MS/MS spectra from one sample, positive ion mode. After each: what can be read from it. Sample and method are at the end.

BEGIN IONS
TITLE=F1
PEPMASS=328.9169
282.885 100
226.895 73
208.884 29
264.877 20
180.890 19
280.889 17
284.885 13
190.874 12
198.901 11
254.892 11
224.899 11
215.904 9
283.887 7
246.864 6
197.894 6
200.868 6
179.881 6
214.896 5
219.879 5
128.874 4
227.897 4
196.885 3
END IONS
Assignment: Reads as inorganic or metal-containing ion. RT 748 s.

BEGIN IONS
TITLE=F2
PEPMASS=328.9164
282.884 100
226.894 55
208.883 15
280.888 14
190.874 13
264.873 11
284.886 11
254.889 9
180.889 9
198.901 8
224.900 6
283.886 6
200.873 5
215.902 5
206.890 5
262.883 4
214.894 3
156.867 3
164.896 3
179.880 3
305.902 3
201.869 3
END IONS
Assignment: Reads as inorganic or metal-containing ion. RT 749 s.

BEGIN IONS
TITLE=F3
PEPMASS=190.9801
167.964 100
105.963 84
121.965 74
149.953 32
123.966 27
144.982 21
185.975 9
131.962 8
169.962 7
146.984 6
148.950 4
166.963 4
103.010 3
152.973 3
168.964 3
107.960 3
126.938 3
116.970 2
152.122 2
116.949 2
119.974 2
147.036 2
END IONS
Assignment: Reads as inorganic or metal-containing ion. RT 749 s.

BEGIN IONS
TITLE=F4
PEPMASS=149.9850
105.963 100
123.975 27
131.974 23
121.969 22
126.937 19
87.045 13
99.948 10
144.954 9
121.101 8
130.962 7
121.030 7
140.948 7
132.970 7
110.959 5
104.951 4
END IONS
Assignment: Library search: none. Formula: undetermined. Mass differences fit H2O to 131.974. RT 750 s.

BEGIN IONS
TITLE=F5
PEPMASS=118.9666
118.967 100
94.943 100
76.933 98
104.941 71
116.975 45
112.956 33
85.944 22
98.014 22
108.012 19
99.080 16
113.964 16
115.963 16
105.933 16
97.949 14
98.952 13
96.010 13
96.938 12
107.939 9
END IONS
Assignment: Reads as inorganic or metal-containing ion. RT 750 s.

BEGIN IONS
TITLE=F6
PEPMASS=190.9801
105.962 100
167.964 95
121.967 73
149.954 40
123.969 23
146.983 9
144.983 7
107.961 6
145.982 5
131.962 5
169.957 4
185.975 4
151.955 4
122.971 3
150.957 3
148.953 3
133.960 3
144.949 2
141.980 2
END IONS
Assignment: Reads as inorganic or metal-containing ion. RT 751 s.

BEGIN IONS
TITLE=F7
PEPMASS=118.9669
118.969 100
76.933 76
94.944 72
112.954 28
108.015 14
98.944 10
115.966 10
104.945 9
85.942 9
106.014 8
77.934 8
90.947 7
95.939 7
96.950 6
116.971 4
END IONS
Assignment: Reads as inorganic or metal-containing ion. RT 751 s.

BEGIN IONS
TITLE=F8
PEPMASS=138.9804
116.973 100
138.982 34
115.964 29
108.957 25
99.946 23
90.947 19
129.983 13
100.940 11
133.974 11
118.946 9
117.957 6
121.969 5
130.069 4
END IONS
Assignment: Reads as inorganic or metal-containing ion. RT 751 s.

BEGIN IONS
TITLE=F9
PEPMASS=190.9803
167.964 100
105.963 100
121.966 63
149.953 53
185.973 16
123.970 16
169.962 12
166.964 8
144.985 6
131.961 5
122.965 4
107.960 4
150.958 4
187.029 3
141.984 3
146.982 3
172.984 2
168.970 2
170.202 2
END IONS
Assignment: Reads as inorganic or metal-containing ion. RT 752 s.

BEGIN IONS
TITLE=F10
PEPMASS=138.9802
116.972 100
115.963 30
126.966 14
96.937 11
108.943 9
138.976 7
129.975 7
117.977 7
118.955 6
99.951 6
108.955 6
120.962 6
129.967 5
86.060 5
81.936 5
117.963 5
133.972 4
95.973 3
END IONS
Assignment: Reads as inorganic or metal-containing ion. RT 752 s.

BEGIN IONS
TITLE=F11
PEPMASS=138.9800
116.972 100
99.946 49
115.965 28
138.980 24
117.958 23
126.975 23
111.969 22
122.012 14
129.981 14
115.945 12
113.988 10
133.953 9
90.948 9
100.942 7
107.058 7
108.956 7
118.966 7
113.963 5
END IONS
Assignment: Reads as inorganic or metal-containing ion. RT 753 s.

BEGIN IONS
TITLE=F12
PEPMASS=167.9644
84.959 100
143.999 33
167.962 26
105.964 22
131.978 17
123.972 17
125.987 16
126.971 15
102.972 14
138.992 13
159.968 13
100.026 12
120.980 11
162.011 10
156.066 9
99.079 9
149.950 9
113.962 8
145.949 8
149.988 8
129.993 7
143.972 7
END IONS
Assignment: Reads as inorganic or metal-containing ion. This scan alone may not settle the call. RT 755 s.

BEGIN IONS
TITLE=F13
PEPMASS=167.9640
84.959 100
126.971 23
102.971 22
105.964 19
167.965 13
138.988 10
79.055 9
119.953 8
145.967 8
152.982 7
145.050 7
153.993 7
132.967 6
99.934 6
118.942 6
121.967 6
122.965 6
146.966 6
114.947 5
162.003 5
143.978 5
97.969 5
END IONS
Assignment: Reads as inorganic or metal-containing ion. This scan alone may not settle the call. RT 756 s.

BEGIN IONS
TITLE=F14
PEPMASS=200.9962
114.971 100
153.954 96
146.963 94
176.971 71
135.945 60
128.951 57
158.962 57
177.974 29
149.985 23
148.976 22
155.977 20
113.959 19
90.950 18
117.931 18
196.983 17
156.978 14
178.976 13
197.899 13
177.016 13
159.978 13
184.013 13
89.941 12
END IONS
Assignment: Reads as inorganic or metal-containing ion. RT 757 s.

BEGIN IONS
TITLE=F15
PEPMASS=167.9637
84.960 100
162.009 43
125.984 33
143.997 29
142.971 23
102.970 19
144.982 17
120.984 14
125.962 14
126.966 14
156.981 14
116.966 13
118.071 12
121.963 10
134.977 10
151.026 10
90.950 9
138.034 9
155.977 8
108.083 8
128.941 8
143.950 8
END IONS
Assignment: Reads as inorganic or metal-containing ion. RT 758 s.

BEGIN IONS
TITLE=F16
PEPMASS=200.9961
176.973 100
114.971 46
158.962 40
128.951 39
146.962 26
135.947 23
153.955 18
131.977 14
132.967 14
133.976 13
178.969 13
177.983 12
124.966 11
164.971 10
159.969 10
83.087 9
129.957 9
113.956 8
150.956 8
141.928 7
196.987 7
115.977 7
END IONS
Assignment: Reads as inorganic or metal-containing ion. RT 759 s.

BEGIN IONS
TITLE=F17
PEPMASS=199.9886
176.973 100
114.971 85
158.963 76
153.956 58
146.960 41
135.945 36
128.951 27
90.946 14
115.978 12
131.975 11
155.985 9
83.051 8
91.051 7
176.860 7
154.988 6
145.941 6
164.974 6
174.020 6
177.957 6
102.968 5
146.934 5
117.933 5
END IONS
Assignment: Reads as inorganic or metal-containing ion. RT 760 s.

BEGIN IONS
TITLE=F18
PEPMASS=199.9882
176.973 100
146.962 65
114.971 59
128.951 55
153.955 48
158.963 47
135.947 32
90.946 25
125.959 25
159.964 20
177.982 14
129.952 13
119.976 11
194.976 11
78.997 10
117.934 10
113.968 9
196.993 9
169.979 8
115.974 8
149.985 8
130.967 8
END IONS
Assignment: Reads as inorganic or metal-containing ion. RT 761 s.

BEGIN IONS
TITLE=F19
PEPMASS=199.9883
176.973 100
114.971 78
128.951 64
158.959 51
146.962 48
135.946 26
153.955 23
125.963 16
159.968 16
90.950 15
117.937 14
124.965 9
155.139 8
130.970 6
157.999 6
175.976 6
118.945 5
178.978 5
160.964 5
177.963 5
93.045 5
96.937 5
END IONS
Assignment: Reads as inorganic or metal-containing ion. RT 762 s.

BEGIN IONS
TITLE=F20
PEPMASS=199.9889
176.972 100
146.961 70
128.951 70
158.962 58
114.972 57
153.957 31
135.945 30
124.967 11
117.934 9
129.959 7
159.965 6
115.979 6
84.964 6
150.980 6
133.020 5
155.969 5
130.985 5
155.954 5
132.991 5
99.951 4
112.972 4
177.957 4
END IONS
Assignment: Reads as inorganic or metal-containing ion. RT 762 s.

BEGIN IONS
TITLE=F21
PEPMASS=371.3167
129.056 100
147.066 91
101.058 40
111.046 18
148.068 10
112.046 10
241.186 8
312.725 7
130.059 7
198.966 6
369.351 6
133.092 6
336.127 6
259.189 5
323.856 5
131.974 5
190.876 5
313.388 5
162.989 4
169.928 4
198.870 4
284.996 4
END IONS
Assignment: The ion is C22H43O4+. This scan alone may not settle the call. RT 765 s.

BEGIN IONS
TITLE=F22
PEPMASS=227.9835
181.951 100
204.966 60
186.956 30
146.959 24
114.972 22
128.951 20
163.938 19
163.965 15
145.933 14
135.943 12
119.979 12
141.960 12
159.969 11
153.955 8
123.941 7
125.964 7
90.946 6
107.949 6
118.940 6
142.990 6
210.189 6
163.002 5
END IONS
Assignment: Reads as inorganic or metal-containing ion. RT 766 s.

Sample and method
Instrument: maXis
Run type: blank
Project: AMG 500 09202016
